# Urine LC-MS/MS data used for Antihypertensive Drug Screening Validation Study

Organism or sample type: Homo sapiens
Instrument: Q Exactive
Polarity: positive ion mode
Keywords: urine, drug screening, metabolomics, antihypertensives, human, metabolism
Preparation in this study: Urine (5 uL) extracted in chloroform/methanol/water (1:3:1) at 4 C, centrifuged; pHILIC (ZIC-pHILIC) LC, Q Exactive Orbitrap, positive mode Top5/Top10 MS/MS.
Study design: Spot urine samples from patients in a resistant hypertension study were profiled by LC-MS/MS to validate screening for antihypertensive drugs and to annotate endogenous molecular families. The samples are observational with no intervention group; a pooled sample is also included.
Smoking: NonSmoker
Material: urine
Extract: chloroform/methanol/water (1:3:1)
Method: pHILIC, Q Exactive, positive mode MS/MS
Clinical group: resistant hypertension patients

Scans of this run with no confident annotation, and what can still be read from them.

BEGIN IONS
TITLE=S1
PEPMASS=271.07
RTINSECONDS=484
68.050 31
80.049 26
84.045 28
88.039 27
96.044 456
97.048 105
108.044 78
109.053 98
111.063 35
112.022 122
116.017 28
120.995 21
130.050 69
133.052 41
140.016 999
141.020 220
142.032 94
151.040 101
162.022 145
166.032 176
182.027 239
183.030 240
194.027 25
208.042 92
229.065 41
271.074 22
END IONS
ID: By mass alone: 108.044 C6H6NO+, 96.044 C5H6NO+.

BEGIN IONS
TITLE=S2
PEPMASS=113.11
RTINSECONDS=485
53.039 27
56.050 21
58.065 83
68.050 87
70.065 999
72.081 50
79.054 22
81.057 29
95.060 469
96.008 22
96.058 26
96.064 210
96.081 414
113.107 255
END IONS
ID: Unassigned.

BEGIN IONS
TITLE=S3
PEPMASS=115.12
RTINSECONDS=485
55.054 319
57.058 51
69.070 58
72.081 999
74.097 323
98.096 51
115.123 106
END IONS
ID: Unassigned.

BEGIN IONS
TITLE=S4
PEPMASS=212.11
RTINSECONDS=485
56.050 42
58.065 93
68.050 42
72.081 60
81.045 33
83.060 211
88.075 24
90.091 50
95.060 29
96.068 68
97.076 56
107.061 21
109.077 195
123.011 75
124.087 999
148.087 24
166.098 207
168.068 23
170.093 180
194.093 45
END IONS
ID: By mass alone: 83.060 C4H7N2+, 72.081 C4H10N+, 58.065 C3H8N+.

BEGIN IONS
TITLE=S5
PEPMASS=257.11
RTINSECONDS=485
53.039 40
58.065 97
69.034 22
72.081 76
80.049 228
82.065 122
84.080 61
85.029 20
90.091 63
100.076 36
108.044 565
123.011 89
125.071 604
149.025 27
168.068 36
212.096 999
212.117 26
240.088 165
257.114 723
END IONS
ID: By mass alone: 90.091 C4H12NO+, 84.080 C5H10N+, 82.065 C5H8N+, 80.049 C5H6N+, 72.081 C4H10N+, 58.065 C3H8N+.

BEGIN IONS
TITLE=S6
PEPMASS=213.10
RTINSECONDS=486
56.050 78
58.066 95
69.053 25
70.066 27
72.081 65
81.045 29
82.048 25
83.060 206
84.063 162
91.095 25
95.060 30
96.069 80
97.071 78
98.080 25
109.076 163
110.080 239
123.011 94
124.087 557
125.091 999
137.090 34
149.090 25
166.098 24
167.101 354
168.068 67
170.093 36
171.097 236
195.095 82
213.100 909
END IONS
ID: By mass alone: 124.087 C6H10N3+, 109.076 C6H9N2+, 83.060 C4H7N2+, 72.081 C4H10N+, 58.066 C3H8N+, 56.050 C3H6N+.

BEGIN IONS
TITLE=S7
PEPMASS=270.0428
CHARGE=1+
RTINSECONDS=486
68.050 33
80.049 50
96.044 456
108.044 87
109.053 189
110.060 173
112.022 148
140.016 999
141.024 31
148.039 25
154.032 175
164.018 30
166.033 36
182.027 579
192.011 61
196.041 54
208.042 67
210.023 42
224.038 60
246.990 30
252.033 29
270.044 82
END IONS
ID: By mass alone: 110.060 C6H8NO+, 108.044 C6H6NO+, 96.044 C5H6NO+, 80.049 C5H6N+.

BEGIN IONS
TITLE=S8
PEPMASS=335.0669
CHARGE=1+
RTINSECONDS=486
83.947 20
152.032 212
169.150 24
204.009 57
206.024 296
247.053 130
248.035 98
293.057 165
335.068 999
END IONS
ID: No confident match or formula.

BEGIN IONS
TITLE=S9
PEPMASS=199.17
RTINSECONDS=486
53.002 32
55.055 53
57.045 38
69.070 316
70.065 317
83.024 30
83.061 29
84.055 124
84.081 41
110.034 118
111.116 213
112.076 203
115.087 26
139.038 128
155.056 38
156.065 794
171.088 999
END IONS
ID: By mass alone: 111.116 C8H15+, 69.070 C5H9+, 55.055 C4H7+.

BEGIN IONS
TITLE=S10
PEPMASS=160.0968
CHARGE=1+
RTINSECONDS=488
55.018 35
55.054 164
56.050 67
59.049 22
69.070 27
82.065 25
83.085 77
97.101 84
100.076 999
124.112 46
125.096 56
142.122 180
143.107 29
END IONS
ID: By mass alone: 100.076 C5H10NO+, 97.101 C7H13+, 83.085 C6H11+, 56.050 C3H6N+, 55.054 C4H7+.

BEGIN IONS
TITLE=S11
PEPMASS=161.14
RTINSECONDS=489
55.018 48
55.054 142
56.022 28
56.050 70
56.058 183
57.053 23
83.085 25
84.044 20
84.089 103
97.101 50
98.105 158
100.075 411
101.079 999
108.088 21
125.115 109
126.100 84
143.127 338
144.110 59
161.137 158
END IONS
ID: By mass alone: 100.075 C5H10NO+, 56.050 C3H6N+.

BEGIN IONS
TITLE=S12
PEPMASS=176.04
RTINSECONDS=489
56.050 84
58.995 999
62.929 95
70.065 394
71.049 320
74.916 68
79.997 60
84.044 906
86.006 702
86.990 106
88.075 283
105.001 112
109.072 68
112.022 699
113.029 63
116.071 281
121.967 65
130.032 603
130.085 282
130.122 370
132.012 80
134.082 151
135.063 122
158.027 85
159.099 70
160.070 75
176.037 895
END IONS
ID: Not annotated.

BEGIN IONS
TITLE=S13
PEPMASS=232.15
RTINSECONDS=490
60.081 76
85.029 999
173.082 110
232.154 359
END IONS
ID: By mass alone: 60.081 C3H10N+.

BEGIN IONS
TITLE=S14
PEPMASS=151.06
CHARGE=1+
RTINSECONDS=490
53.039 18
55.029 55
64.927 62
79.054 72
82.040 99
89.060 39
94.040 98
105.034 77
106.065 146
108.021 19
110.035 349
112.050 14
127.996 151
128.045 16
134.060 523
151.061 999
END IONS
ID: By mass alone: 110.035 C4H4N3O+, 94.040 C4H4N3+, 89.060 C4H9O2+, 82.040 C3H4N3+, 55.029 C2H3N2+.

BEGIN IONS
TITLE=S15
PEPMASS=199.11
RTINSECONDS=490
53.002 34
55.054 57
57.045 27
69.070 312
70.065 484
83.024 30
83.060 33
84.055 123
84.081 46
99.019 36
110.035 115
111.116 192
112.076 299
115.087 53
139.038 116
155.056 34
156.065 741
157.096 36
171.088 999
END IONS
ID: By mass alone: 111.116 C8H15+, 69.070 C5H9+, 55.054 C4H7+.

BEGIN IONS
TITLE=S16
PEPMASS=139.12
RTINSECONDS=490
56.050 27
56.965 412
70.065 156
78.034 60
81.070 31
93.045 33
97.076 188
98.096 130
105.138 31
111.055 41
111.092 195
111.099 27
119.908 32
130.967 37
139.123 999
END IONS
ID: No confident match or formula.

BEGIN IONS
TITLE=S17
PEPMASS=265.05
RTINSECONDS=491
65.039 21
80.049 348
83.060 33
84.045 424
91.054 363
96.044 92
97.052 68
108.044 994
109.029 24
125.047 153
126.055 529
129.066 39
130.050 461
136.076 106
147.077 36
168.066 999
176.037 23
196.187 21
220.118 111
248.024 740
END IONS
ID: By mass alone: 168.066 C8H10NO3+, 136.076 C8H10NO+, 130.050 C5H8NO3+, 108.044 C6H6NO+, 96.044 C5H6NO+, 84.045 C4H6NO+, 80.049 C5H6N+.

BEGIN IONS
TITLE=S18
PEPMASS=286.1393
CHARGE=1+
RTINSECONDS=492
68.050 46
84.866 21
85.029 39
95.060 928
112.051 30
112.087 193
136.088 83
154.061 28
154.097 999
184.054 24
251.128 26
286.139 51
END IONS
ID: By mass alone: 154.097 C7H12N3O+, 112.087 C5H10N3+, 95.060 C5H7N2+.

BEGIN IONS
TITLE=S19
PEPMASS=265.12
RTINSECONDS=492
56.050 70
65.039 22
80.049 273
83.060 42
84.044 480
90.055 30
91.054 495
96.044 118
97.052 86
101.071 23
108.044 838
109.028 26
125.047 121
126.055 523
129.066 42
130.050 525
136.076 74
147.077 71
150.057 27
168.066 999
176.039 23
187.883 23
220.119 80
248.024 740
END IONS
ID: By mass alone: 168.066 C8H10NO3+, 136.076 C8H10NO+, 130.050 C5H8NO3+, 126.055 C6H8NO2+, 108.044 C6H6NO+, 96.044 C5H6NO+, 91.054 C7H7+, 84.044 C4H6NO+, 80.049 C5H6N+, 56.050 C3H6N+.
